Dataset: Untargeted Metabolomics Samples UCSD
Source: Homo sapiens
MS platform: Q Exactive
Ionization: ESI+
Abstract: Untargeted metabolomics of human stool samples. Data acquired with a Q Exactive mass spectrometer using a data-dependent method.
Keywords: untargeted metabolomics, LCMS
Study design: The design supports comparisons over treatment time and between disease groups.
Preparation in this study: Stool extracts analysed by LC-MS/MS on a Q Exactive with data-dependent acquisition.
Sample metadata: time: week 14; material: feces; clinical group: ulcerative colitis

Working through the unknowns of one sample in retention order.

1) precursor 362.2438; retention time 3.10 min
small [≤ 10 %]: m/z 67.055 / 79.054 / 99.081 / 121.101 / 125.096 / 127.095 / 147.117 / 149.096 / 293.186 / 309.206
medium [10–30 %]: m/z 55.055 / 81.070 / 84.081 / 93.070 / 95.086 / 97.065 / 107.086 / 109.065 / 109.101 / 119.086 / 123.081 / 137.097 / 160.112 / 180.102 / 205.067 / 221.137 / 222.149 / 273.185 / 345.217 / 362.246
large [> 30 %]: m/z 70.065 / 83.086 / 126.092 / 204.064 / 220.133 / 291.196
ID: Neutral losses: NH3 to 345.217. Low-mass fragments fit 160.112 C11H14N+, 149.096 C10H13O+, 147.117 C11H15+, 137.097 C9H13O+, 126.092 C7H12NO+, 125.096 C8H13O+, 123.081 C8H11O+, 121.101 C9H13+, 119.086 C9H11+, 109.101 C8H13+, 109.065 C7H9O+, 107.086 C8H11+, 99.081 C6H11O+, 97.065 C6H9O+, 95.086 C7H11+, 93.070 C7H9+, 84.081 C5H10N+, 83.086 C6H11+, 81.070 C6H9+, 79.054 C6H7+, 70.065 C4H8N+, 67.055 C5H7+, 55.055 C4H7+. Commonly read as 84.081 (lysine or pipecolate immonium), 70.065 (proline immonium), though other structures fit.

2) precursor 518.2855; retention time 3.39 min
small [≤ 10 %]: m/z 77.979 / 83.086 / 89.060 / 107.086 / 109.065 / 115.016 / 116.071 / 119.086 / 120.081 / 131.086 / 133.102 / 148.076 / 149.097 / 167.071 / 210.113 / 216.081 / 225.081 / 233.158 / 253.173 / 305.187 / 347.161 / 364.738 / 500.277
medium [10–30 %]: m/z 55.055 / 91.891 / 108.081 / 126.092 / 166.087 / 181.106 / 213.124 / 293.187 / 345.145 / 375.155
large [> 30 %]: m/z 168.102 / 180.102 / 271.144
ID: Probably PC 15:0, C23H46NO8P, as [M+Na]+. Another ion of the same compound would help confirm this. (p = 0.74).
Assigned peaks: 500.277: C23H44NNaO7P+ (loss of H2O); 375.155: C15H29NaO7P+; 347.161: C14H29NaO6P+; 345.145: C14H27NaO6P+; 305.187: C13H31NaO4P+; 271.144: C12H25NaO3P+; 210.113: C11H16NO3+; 180.102: C10H14NO2+; 168.102: C9H14NO2+; 167.071: C9H11O3+; 166.087: C9H12NO2+; 149.097: C10H13O+; 148.076: C9H10NO+; 133.102: C10H13+; 131.086: C10H11+; 126.092: C7H12NO+; 120.081: C8H10N+; 119.086: C9H11+; 116.071: C5H10NO2+; 109.065: C7H9O+; 108.081: C7H10N+; 107.086: C8H11+; 89.060: C4H9O2+; 83.086: C6H11+; 55.055: C4H7+

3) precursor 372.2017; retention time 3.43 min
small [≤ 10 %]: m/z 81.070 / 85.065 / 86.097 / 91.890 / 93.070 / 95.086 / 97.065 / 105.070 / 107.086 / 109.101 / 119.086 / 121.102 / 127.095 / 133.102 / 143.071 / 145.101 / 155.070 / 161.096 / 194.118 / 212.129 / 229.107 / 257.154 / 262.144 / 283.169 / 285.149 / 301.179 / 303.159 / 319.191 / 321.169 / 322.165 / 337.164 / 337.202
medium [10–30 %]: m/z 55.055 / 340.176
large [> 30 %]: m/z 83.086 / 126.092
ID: Neutral losses: CH4O to 340.176. Formula candidates: C18H30NO7+ (score 0.86, explains 96%). Assuming C18H30NO7+: assigned ions: 340.176 C17H26NO6+, 322.165 C17H24NO5+, 257.154 C17H21O2+, 229.107 C11H17O5+, 212.129 C11H18NO3+, 194.118 C11H16NO2+, 161.096 C11H13O+, 155.070 C8H11O3+, 145.101 C11H13+, 143.071 C7H11O3+, 133.102 C10H13+, 121.102 C9H13+, 107.086 C8H11+, 97.065 C6H9O+, 95.086 C7H11+, 93.070 C7H9+, 83.086 C6H11+, 81.070 C6H9+, 55.055 C4H7+.

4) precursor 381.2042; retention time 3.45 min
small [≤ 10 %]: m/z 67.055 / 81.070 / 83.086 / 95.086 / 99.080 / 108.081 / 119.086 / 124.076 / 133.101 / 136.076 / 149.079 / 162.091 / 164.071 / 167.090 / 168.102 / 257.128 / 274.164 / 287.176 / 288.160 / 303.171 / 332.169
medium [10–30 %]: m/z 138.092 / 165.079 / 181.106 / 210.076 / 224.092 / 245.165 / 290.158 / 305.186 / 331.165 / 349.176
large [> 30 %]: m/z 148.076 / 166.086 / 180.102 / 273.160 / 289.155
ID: Likely metal adduct ion. (p = 0.58)

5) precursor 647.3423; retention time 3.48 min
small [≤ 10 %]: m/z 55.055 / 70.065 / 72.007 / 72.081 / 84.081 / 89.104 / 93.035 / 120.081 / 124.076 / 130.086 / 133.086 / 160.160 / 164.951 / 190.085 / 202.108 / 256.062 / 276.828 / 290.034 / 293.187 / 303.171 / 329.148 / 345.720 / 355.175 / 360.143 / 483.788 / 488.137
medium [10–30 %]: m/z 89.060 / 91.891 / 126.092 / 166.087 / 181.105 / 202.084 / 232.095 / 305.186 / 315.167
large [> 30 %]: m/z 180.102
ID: Low-mass fragments fit 166.087 C9H12NO2+, 133.086 C6H13O3+, 130.086 C6H12NO2+, 126.092 C7H12NO+, 124.076 C7H10NO+, 120.081 C8H10N+, 89.060 C4H9O2+, 84.081 C5H10N+, 72.081 C4H10N+, 70.065 C4H8N+, 55.055 C4H7+.

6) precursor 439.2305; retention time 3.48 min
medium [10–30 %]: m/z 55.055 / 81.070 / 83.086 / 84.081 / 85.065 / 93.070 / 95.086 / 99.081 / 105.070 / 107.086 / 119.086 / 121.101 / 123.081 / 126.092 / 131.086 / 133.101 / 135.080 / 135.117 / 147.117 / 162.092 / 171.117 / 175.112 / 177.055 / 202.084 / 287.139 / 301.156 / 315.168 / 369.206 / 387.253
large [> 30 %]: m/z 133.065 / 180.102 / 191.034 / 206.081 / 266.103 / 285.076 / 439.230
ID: Low-mass fragments fit 171.117 C13H15+, 147.117 C11H15+, 135.117 C10H15+, 135.080 C9H11O+, 133.101 C10H13+, 131.086 C10H11+, 126.092 C7H12NO+, 123.081 C8H11O+, 121.101 C9H13+, 119.086 C9H11+, 107.086 C8H11+, 105.070 C8H9+, 99.081 C6H11O+, 95.086 C7H11+, 93.070 C7H9+, 85.065 C5H9O+, 84.081 C5H10N+, 83.086 C6H11+, 81.070 C6H9+, 55.055 C4H7+. Commonly read as 84.081 (lysine or pipecolate immonium), though other structures fit.

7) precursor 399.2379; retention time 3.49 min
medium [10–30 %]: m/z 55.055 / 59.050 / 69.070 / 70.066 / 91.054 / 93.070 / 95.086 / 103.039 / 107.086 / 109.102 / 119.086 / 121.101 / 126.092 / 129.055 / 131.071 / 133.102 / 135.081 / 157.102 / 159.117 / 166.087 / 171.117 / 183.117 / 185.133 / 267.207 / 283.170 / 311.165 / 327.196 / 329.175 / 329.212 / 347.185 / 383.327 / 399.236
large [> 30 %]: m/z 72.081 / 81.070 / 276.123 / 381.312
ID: Low-mass fragments fit 171.117 C13H15+, 166.087 C9H12NO2+, 159.117 C12H15+, 157.102 C12H13+, 135.081 C9H11O+, 133.102 C10H13+, 131.071 C6H11O3+, 129.055 C6H9O3+, 126.092 C7H12NO+, 121.101 C9H13+, 119.086 C9H11+, 109.102 C8H13+, 107.086 C8H11+, 103.039 C4H7O3+, 95.086 C7H11+, 93.070 C7H9+, 91.054 C7H7+, 81.070 C6H9+, 72.081 C4H10N+, 70.066 C4H8N+, 69.070 C5H9+, 59.050 C3H7O+, 55.055 C4H7+. Commonly read as 70.066 (proline immonium), though other structures fit.

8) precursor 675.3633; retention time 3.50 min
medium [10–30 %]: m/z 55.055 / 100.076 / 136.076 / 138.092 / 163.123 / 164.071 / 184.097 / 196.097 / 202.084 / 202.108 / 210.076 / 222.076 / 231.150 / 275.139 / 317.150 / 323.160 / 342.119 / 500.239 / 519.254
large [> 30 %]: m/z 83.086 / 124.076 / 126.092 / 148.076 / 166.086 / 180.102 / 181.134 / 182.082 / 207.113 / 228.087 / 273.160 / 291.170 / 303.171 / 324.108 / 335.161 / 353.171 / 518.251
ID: Low-mass fragments fit 163.123 C10H15N2+, 138.092 C8H12NO+, 136.076 C8H10NO+, 126.092 C7H12NO+, 124.076 C7H10NO+, 100.076 C5H10NO+, 83.086 C6H11+, 55.055 C4H7+. Commonly read as 136.076 (tyrosine immonium), though other structures fit.

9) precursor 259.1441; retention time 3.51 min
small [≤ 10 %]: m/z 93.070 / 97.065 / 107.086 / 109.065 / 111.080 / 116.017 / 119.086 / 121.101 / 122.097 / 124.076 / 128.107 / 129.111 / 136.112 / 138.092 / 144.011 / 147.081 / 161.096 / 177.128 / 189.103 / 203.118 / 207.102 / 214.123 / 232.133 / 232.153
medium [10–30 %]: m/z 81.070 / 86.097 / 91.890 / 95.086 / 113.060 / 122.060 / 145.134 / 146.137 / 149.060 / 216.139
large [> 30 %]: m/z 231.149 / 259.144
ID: C15H19N2O2+; most likely C15H18N2O2 as [M+H]+. No structure assigned. A better scan would help confirm this. (p = 0.77).
Chance of each structure for C15H18N2O2 [M+H]+: 3-butan-2-yl-6-[(4-hydroxyphenyl)methyl]-1H-pyrazin-2-one, CCC(C)c1ncc(Cc2ccc(O)cc2)[nH]c1=O, p=0.42; N-(4-hydroxy-2-methyl-3-propylquinolin-6-yl)acetamide, CCCc1c(C)nc2ccc(NC(C)=O)cc2c1O, p=0.05; something else, p=0.53
Assigned peaks: 259.144: C15H19N2O2+ precursor; 232.133: C14H18NO2+ (loss of HCN); 231.149: C14H19N2O+ (loss of CO); 216.139: C14H18NO+ (loss of HNCO); 214.123: C14H16NO+ (loss of CH3NO); 203.118: C12H15N2O+ (loss of C3H4O); 189.103: C11H13N2O+ (loss of C4H6O); 177.128: C12H17O+ (loss of C3H2N2O); 161.096: C11H13O+ (loss of C4H6N2O); 149.060: C9H9O2+; 147.081: C10H11O+; 138.092: C8H12NO+; 136.112: C9H14N+; 128.107: C7H14NO+; 124.076: C7H10NO+; 122.097: C8H12N+; 122.060: C7H8NO+; 121.101: C9H13+; 119.086: C9H11+; 113.060: C6H9O2+; 111.080: C7H11O+; 109.065: C7H9O+; 107.086: C8H11+; 97.065: C6H9O+; 95.086: C7H11+; 93.070: C7H9+; 86.097: C5H12N+; 81.070: C6H9+

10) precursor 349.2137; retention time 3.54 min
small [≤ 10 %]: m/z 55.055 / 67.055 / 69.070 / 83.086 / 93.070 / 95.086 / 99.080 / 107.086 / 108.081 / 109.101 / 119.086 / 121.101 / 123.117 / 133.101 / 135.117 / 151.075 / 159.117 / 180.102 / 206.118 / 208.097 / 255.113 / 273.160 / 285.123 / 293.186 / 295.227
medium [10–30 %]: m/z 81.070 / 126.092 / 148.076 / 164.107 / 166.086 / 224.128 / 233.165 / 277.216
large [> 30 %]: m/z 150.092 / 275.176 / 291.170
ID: Low-mass fragments fit 164.107 C10H14NO+, 150.092 C9H12NO+, 135.117 C10H15+, 133.101 C10H13+, 126.092 C7H12NO+, 121.101 C9H13+, 109.101 C8H13+, 108.081 C7H10N+, 107.086 C8H11+, 95.086 C7H11+, 93.070 C7H9+, 83.086 C6H11+, 81.070 C6H9+, 67.055 C5H7+, 55.055 C4H7+.

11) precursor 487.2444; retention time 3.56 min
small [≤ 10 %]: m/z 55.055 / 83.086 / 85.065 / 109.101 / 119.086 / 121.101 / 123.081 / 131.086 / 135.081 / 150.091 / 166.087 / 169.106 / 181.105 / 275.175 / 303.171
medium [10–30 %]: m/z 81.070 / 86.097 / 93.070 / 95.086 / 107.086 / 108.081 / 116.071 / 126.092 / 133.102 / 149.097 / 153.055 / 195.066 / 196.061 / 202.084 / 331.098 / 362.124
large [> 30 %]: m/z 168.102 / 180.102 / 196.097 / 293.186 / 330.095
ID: Low-mass fragments fit 153.055 C8H9O3+, 150.091 C9H12NO+, 149.097 C10H13O+, 135.081 C9H11O+, 133.102 C10H13+, 131.086 C10H11+, 126.092 C7H12NO+, 123.081 C8H11O+, 121.101 C9H13+, 119.086 C9H11+, 116.071 C5H10NO2+, 109.101 C8H13+, 108.081 C7H10N+, 107.086 C8H11+, 95.086 C7H11+, 93.070 C7H9+, 86.097 C5H12N+, 85.065 C5H9O+, 83.086 C6H11+, 81.070 C6H9+, 55.055 C4H7+.

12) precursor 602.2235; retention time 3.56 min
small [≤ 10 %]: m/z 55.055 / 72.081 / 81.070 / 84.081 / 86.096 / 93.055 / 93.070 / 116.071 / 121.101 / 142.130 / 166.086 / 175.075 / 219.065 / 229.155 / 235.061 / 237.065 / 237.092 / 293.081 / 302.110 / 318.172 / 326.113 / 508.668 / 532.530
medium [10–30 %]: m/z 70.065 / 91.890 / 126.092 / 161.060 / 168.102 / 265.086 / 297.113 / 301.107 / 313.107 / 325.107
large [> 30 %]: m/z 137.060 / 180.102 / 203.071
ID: Ion formula probably C30H36NO12+. (p = 0.60).
Assigned peaks: 325.107: C19H17O5+; 313.107: C18H17O5+; 301.107: C17H17O5+; 297.113: C18H17O4+; 293.081: C18H13O4+; 265.086: C17H13O3+; 237.092: C16H13O2+; 235.061: C12H11O5+; 219.065: C12H11O4+; 203.071: C12H11O3+; 180.102: C10H14NO2+; 175.075: C11H11O2+; 168.102: C9H14NO2+; 166.086: C9H12NO2+; 161.060: C10H9O2+; 137.060: C8H9O2+; 121.101: C9H13+; 93.070: C7H9+; 93.055: C3H9O3+; 81.070: C6H9+; 55.055: C4H7+

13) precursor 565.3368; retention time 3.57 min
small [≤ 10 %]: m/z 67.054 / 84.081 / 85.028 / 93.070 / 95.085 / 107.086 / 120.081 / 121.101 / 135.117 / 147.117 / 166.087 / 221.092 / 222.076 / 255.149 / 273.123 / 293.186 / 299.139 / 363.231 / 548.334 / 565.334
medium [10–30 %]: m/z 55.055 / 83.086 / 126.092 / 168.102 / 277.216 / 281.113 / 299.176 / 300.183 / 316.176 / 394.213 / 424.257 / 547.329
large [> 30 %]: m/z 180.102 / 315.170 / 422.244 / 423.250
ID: Ion formula probably C32H45N4O5+. (p = 0.77).
Assigned peaks: 565.334: C32H45N4O5+ precursor; 547.329: C32H43N4O4+ (loss of H2O); 422.244: C25H32N3O3+; 394.213: C23H28N3O3+; 315.170: C18H23N2O3+; 300.183: C18H24N2O2+•; 299.176: C18H23N2O2+; 299.139: C17H19N2O3+; 293.186: C16H25N2O3+; 281.113: C13H17N2O5+; 277.216: C18H29O2+; 273.123: C15H17N2O3+; 255.149: C16H19N2O+; 222.076: C11H12NO4+; 221.092: C11H13N2O3+; 180.102: C10H14NO2+; 168.102: C9H14NO2+; 166.087: C9H12NO2+; 147.117: C11H15+; 135.117: C10H15+; 126.092: C7H12NO+; 121.101: C9H13+; 120.081: C8H10N+; 107.086: C8H11+; 95.085: C7H11+; 93.070: C7H9+; 85.028: C4H5O2+; 84.081: C5H10N+; 83.086: C6H11+; 67.054: C5H7+; 55.055: C4H7+

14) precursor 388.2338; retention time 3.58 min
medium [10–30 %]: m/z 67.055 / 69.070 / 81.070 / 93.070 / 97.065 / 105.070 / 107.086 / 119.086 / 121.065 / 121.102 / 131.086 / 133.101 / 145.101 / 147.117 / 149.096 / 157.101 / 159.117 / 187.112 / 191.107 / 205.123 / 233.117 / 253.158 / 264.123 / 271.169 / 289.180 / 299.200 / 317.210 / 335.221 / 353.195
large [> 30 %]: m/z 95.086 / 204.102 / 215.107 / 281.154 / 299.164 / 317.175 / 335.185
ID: Formula candidates: C19H34NO7+ (score 0.52, explains 81%). Assuming C19H34NO7+: main product ions: 335.185 C19H27O5+, 317.175 C19H25O4+, 299.164 C19H23O3+, 289.180 C18H25O3+, 271.169 C18H23O2+, 253.158 C18H21O+, 205.123 C13H17O2+, 204.102 C12H14NO2+, 191.107 C12H15O2+, 187.112 C13H15O+, 159.117 C12H15+, 157.101 C12H13+, 149.096 C10H13O+, 147.117 C11H15+, 145.101 C11H13+, 133.101 C10H13+, 131.086 C10H11+, 121.102 C9H13+, 121.065 C8H9O+, 119.086 C9H11+, 107.086 C8H11+, 105.070 C8H9+, 97.065 C6H9O+, 95.086 C7H11+, 93.070 C7H9+, 81.070 C6H9+, 69.070 C5H9+, 67.055 C5H7+.

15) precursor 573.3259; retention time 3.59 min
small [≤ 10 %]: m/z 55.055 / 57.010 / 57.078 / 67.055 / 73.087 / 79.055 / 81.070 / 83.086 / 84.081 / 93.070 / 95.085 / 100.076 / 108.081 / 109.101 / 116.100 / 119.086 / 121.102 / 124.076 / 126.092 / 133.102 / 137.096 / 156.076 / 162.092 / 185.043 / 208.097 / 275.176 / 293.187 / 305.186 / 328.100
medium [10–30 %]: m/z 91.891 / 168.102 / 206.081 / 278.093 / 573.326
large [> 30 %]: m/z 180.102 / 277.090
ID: Low-mass fragments fit 137.096 C9H13O+, 133.102 C10H13+, 126.092 C7H12NO+, 121.102 C9H13+, 119.086 C9H11+, 108.081 C7H10N+, 84.081 C5H10N+, 83.086 C6H11+, 81.070 C6H9+, 55.055 C4H7+.

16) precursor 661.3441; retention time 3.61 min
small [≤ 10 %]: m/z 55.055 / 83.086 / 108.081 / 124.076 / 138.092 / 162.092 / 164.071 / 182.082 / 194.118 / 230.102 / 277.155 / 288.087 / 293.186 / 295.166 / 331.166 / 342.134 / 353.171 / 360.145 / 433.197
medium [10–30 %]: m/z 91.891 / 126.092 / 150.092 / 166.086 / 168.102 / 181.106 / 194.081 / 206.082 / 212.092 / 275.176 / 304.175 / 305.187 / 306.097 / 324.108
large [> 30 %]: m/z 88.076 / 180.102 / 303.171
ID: Ion formula probably C33H49N4O10+. Another ion of the same compound would help confirm this. (p = 0.62).
Assigned peaks: 433.197: C22H29N2O7+; 360.145: C19H22NO6+; 353.171: C17H25N2O6+; 342.134: C19H20NO5+; 331.166: C18H23N2O4+; 324.108: C15H18NO7+; 306.097: C15H16NO6+; 305.187: C17H25N2O3+; 303.171: C17H23N2O3+; 295.166: C15H23N2O4+; 293.186: C16H25N2O3+; 288.087: C15H14NO5+; 277.155: C15H21N2O3+; 275.176: C16H23N2O2+; 230.102: C10H16NO5+; 212.092: C10H14NO4+; 206.082: C11H12NO3+; 194.118: C11H16NO2+; 194.081: C10H12NO3+; 182.082: C9H12NO3+; 180.102: C10H14NO2+; 168.102: C9H14NO2+; 166.086: C9H12NO2+; 164.071: C9H10NO2+; 162.092: C10H12NO+; 150.092: C9H12NO+; 138.092: C8H12NO+; 126.092: C7H12NO+; 124.076: C7H10NO+; 108.081: C7H10N+; 88.076: C4H10NO+; 83.086: C6H11+; 55.055: C4H7+
